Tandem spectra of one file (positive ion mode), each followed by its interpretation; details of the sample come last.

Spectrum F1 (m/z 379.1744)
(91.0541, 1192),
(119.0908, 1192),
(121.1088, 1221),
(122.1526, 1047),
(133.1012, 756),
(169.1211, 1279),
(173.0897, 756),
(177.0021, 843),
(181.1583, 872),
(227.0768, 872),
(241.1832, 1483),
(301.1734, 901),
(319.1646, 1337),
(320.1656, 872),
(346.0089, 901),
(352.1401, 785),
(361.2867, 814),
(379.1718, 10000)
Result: Tentative composition C18H28NaO7+. This scan alone may not settle the call. Observed at 4.5 min.

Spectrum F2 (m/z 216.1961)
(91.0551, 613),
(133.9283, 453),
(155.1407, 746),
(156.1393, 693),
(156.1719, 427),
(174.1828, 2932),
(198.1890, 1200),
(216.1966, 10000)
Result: Tentative composition C12H26NO2+. Observed at 4.4 min.

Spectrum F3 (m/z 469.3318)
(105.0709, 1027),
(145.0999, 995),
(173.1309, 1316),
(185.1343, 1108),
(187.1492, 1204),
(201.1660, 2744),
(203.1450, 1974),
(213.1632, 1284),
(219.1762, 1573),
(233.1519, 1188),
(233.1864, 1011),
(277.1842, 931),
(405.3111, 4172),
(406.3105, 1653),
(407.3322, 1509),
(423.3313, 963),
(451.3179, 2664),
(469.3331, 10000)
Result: Ion formula C30H45O4+; adduct and structure open. This scan alone may not settle the call. Observed at 4.3 min.

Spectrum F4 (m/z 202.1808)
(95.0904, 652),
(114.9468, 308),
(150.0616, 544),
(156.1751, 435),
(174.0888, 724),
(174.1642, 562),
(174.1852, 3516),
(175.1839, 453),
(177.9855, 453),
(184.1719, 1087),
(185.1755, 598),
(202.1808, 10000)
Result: Ion formula C11H24NO2+; adduct and structure open. This scan alone may not settle the call. Observed at 4.3 min.

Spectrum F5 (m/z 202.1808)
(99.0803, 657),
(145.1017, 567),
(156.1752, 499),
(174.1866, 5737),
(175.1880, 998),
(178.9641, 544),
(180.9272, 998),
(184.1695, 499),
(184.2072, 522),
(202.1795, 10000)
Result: Ion formula C11H24NO2+; adduct and structure open. This scan alone may not settle the call. Observed at 4.3 min.

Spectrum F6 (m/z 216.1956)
(87.0430, 876) <C4H7O2+ (C8H19N lost)>,
(92.8987, 521),
(130.0651, 630),
(133.9246, 685),
(154.0788, 603),
(156.1750, 1726) <C10H22N+ (C2H4O2 lost)>,
(162.0384, 986),
(167.8590, 603),
(171.9462, 685),
(174.1401, 850),
(174.1849, 8550) <C10H24NO+ (C2H2O lost)>,
(175.1927, 630),
(179.1385, 603),
(183.1737, 630),
(198.1855, 1288) <C12H24NO+ (H2O lost)>,
(216.1959, 10000) <C12H26NO2+ precursor>
Result: Ion C12H26NO2+, likely [M+H]+ of C12H25NO2; structure open. This scan alone may not settle the call. Confidence 0.92. Observed at 4.5 min.
Candidates for C12H25NO2 [M+H]+, with the chance of each: 0.13 CC(=O)NCCCCCCCCCCO (in silico); 0.04 CCCCCCCCN(CCO)C(C)=O (in silico); 0.83 other

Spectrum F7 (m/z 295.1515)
(83.0411, 390),
(95.0860, 416) <C7H11+>,
(107.0695, 377) <C4H11O3+ (C10H13NaO2 lost)>,
(127.1120, 390) <C8H15O+ (C6H9NaO4 lost)>,
(135.1173, 571) <C10H15+ (C4H9NaO5 lost)>,
(153.1256, 753) <C8H18NaO+ (C6H6O4 lost)>,
(170.1015, 299),
(171.1297, 390),
(175.0081, 403),
(211.1065, 364),
(211.1310, 338),
(213.1456, 338) <C10H22NaO3+ (C4H2O2 lost)>,
(235.1337, 1506) <C14H19O3+ (H5NaO2 lost)>,
(236.1293, 377),
(276.1683, 403),
(292.0326, 364),
(293.1314, 623),
(295.1523, 10000) <C14H24NaO5+ precursor>
Result: Tentative composition C14H24NaO5+. Confidence 0.52. Observed at 4.3 min.
Candidates for C14H24O5 [M+Na]+, with the chance of each: 0.08 CC(=O)OCC(C)(OC(C)=O)C1CCC(CO)CC1 (in silico); 0.07 CC(=O)OC1CC(C(C)(C)O)C(OC(C)=O)CC1C; 0.85 other

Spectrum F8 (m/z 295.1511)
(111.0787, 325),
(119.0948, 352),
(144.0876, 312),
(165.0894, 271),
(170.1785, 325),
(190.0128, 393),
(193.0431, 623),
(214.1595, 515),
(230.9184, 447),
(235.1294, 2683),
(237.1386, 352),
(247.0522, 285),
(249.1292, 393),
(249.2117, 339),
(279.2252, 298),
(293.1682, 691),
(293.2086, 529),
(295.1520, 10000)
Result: Tentative composition C14H24NaO5+. This scan alone may not settle the call. Observed at 4.5 min.

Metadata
Source: Homo sapiens
Mass spectrometer: maXis
Study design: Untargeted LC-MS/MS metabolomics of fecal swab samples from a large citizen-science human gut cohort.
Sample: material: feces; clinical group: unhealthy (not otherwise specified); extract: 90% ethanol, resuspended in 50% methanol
Data set: AmericanGut3K dataset
